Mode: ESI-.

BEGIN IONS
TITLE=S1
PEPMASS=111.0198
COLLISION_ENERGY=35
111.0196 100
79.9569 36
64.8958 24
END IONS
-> Reads as inorganic or metal-containing ion. This scan alone may not settle the call. tR 354 s.

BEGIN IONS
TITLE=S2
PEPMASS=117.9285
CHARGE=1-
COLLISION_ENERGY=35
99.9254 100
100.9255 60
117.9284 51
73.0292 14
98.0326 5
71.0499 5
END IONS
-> Reads as inorganic or metal-containing ion. tR 354 s.

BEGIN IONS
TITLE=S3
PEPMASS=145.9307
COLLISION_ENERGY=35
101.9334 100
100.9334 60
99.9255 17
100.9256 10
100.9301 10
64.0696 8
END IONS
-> Reads as inorganic or metal-containing ion. tR 354 s.

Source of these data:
Organism: Homo sapiens
Mass spectrometer: Thermo Fusion Tribrid Orbitrap
Study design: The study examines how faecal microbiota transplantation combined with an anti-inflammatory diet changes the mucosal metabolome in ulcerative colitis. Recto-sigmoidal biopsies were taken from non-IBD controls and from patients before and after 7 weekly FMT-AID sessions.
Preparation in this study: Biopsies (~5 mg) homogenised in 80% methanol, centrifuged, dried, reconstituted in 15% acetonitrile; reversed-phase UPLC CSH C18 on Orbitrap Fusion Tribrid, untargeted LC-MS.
Clinical group: non-IBD control
Material: colon biopsy
Treatment: none (non-IBD control)
Sample: chromatography: Reversed phase; ACQUITY UPLC CSH C18 (100 x 1 mm, 1.7 um)
Study: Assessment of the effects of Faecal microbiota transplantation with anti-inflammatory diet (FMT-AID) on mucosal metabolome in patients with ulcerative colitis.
